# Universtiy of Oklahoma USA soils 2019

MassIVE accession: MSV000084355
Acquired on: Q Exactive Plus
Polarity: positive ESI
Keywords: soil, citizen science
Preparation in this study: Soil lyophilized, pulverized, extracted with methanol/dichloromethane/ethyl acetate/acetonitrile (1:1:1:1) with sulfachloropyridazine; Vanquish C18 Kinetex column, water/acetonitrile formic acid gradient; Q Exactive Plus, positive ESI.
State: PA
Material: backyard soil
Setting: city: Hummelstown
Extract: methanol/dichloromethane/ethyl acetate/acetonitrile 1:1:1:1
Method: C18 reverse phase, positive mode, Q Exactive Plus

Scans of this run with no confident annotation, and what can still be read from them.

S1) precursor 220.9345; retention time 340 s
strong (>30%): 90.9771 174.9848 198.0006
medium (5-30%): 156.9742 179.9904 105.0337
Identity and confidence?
Reads as inorganic or metal-containing ion.

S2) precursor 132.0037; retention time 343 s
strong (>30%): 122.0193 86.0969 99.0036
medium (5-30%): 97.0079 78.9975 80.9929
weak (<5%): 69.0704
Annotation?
Likely magnesium adduct ion: MgC4H5O2Na+.

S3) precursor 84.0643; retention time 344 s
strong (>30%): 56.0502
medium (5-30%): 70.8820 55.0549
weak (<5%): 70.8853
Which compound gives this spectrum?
Not annotated.

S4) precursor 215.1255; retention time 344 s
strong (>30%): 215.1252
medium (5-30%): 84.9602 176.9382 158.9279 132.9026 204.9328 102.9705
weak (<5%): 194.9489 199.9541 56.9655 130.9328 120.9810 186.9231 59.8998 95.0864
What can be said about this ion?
Reads as inorganic or metal-containing ion.

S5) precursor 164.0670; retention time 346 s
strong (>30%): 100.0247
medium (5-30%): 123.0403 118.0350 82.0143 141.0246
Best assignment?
Likely magnesium adduct ion: MgC6H10N3O+.

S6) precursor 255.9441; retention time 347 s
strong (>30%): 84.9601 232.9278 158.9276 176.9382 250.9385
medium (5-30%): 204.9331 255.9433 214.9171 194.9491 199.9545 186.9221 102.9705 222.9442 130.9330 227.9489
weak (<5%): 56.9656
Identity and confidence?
Reads as inorganic or metal-containing ion.

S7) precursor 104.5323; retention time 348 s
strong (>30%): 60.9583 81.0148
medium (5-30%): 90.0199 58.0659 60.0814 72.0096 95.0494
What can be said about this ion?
Not annotated.

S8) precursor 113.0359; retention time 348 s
strong (>30%): 113.0347 [C4H5N2O2+ (precursor)] 70.0293 [C3H4NO+]
medium (5-30%): 69.0341 96.0083 [C4H2NO2+]
weak (<5%): 95.0243 [C4H3N2O+] 68.0501 86.0604
Which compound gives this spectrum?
Tentatively Uracil, O=c1cc[nH]c(=O)[nH]1 (C4H4N2O2, [M+H]+).
Candidates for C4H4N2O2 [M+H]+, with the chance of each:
  Uracil, O=c1cc[nH]c(=O)[nH]1, p=0.52
  not listed, p=0.48

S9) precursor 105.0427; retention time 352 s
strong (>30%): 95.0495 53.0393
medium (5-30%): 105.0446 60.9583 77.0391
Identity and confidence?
By mass alone: 53.0393 C4H5+.

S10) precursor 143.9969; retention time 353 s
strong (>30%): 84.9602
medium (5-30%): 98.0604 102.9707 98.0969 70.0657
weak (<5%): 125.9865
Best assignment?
Reads as inorganic or metal-containing ion. A better scan would help confirm this.

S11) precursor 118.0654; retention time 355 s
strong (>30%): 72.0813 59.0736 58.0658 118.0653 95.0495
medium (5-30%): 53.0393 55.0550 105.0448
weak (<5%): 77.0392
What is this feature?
Composition C8H8N+; not identified further.

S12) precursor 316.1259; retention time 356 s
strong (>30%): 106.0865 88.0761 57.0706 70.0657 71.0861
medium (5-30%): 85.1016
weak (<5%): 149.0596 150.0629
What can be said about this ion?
By mass alone: 106.0865 C4H12NO2+, 88.0761 C4H10NO+, 85.1016 C6H13+, 71.0861 C5H11+, 70.0657 C4H8N+, 57.0706 C4H9+. Often a marker: 70.0657 (proline immonium); isomers are possible.

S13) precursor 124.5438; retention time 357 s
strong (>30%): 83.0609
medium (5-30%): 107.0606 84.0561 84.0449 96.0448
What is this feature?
Unknown.

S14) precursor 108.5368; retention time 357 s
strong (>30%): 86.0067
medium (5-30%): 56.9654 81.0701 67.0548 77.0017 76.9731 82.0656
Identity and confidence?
Not annotated.

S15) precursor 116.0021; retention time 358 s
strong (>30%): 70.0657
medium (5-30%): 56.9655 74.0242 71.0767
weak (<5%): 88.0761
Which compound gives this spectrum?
No confident match or formula.
